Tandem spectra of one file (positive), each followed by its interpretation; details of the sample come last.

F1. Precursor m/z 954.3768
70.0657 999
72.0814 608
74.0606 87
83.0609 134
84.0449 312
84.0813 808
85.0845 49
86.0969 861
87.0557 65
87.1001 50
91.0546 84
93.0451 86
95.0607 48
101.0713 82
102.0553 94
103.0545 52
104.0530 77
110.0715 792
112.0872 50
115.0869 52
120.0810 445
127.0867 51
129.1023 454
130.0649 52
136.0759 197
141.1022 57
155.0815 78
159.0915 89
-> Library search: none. Formula: undetermined. Small ions: 159.0915 C10H11N2+, 130.0649 C9H8N+, 120.0810 C8H10N+, 115.0869 C5H11N2O+, 112.0872 C5H10N3+, 110.0715 C5H8N3+, 103.0545 C8H7+, 102.0553 C4H8NO2+, 101.0713 C4H9N2O+, 93.0451 C5H5N2+, 91.0546 C7H7+, 87.0557 C3H7N2O+, 86.0969 C5H12N+, 84.0813 C5H10N+, 84.0449 C4H6NO+, 83.0609 C4H7N2+, 74.0606 C3H8NO+, 72.0814 C4H10N+, 70.0657 C4H8N+. Retention 2.7 min.

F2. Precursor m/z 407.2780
55.0550 73 C4H7+
81.0704 91 C6H9+
93.0703 89 C7H9+
95.0858 96 C7H11+
101.0602 65 C5H9O2+
105.0702 128 C8H9+
107.0859 112 C8H11+
119.0854 77 C9H11+
143.0851 83 C11H11+
145.1012 127 C11H13+
147.1170 65 C11H15+
157.1015 97 C12H13+
159.1168 113 C12H15+
171.1170 67 C13H15+
185.1329 70 C14H17+
197.1328 95 C15H17+
199.1485 64 C15H19+
211.1482 66 C16H19+
213.1636 70 C16H21+
243.1378 90
245.1530 77 C16H21O2+
271.1693 67
307.2423 68 C23H31+
317.2261 64 C24H29+
335.2377 129 C24H31O+
353.2469 999 C24H33O2+
371.2578 789 C24H35O3+
389.2694 127 C24H37O4+
-> Likely formula C24H38O5 ([M+H]+, ion C24H39O5+). Likely class: Steroids and steroid derivatives. Retention 2.7 min.
Chance of each structure for C24H38O5 [M+H]+: CC(CCC(=O)O)C1CCC2C3C(=O)C(O)C4CC(O)CCC4(C)C3CCC12C (0.05) | 3alpha,12beta-Dihydroxy-11-oxo-5beta-cholan-24-oic Acid, CC(CCC(=O)O)C1CCC2C3CCC4CC(O)CCC4(C)C3C(=O)C(O)C12C (0.04) | CC(CCC(=O)O)C1CCC2C3C(=O)CC4CC(O)CCC4(C)C3C(O)CC12C (0.03) | CC12CCC(O)CC1C(=O)CC1C2CCC2(C)C(C(CO)CCC(=O)O)CCC12 (in silico) (0.03) | other (0.85)

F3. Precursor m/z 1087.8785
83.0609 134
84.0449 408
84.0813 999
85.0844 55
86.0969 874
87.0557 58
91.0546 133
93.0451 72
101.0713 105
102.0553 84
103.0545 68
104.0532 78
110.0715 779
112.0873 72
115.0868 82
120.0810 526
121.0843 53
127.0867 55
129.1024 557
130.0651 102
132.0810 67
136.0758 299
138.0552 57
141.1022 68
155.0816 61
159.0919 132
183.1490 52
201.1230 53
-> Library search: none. Formula: undetermined. Small ions: 159.0919 C10H11N2+, 132.0810 C9H10N+, 130.0651 C9H8N+, 120.0810 C8H10N+, 115.0868 C5H11N2O+, 110.0715 C5H8N3+, 103.0545 C8H7+, 102.0553 C4H8NO2+, 101.0713 C4H9N2O+, 93.0451 C5H5N2+, 91.0546 C7H7+, 87.0557 C3H7N2O+, 86.0969 C5H12N+, 84.0813 C5H10N+, 84.0449 C4H6NO+, 83.0609 C4H7N2+. Retention 2.7 min.

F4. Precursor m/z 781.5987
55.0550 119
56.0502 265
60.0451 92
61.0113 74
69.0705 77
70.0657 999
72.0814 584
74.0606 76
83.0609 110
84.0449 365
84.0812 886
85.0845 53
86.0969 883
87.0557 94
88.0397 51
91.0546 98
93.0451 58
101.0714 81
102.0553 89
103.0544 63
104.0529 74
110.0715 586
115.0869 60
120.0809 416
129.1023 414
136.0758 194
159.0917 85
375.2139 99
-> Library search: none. Formula: undetermined. Small ions: 159.0917 C10H11N2+, 120.0809 C8H10N+, 115.0869 C5H11N2O+, 110.0715 C5H8N3+, 103.0544 C8H7+, 102.0553 C4H8NO2+, 101.0714 C4H9N2O+, 93.0451 C5H5N2+, 91.0546 C7H7+, 88.0397 C3H6NO2+, 87.0557 C3H7N2O+, 86.0969 C5H12N+, 84.0812 C5H10N+, 84.0449 C4H6NO+, 83.0609 C4H7N2+, 74.0606 C3H8NO+, 72.0814 C4H10N+, 70.0657 C4H8N+, 69.0705 C5H9+, 60.0451 C2H6NO+, 56.0502 C3H6N+, 55.0550 C4H7+. Retention 2.6 min.

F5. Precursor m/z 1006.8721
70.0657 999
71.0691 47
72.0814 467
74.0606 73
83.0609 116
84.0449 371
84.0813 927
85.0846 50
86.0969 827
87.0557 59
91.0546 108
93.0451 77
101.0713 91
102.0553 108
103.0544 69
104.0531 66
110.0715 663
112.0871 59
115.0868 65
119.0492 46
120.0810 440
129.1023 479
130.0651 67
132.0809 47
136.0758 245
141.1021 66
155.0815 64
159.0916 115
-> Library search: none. Formula: undetermined. Small ions: 159.0916 C10H11N2+, 130.0651 C9H8N+, 120.0810 C8H10N+, 115.0868 C5H11N2O+, 112.0871 C5H10N3+, 110.0715 C5H8N3+, 103.0544 C8H7+, 102.0553 C4H8NO2+, 101.0713 C4H9N2O+, 93.0451 C5H5N2+, 91.0546 C7H7+, 87.0557 C3H7N2O+, 86.0969 C5H12N+, 84.0813 C5H10N+, 84.0449 C4H6NO+, 83.0609 C4H7N2+, 74.0606 C3H8NO+, 72.0814 C4H10N+, 70.0657 C4H8N+. Retention 2.6 min.

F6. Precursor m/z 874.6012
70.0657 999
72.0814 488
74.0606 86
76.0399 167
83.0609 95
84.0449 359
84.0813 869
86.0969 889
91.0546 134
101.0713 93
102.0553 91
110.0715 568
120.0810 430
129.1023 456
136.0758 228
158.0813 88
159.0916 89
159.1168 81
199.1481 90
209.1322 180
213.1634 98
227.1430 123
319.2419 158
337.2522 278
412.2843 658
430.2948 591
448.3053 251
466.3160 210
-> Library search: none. Formula: undetermined. Small ions: 159.1168 C12H15+, 159.0916 C10H11N2+, 120.0810 C8H10N+, 110.0715 C5H8N3+, 102.0553 C4H8NO2+, 101.0713 C4H9N2O+, 91.0546 C7H7+, 86.0969 C5H12N+, 84.0813 C5H10N+, 84.0449 C4H6NO+, 83.0609 C4H7N2+, 76.0399 C2H6NO2+, 74.0606 C3H8NO+, 72.0814 C4H10N+, 70.0657 C4H8N+. Retention 2.7 min.

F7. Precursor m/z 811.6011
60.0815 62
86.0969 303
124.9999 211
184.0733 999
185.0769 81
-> Likely the lipid PC 38:4 (C46H84NO8P, [M+H]+). The selected precursor is its M+1 isotope peak. Retention 4.1 min.

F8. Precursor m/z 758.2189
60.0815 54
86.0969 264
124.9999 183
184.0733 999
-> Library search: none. Formula: undetermined. Small ions: 86.0969 C5H12N+, 60.0815 C3H10N+. Retention 4.1 min.

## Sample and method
Source: Golden Syrian hamster
Mass spectrometer: Q Exactive Plus
Run details: health: infected with Leishmania donovani; method: C8 column, positive mode, Q Exactive Plus; material: gut; treatment: no antibiotics
Study: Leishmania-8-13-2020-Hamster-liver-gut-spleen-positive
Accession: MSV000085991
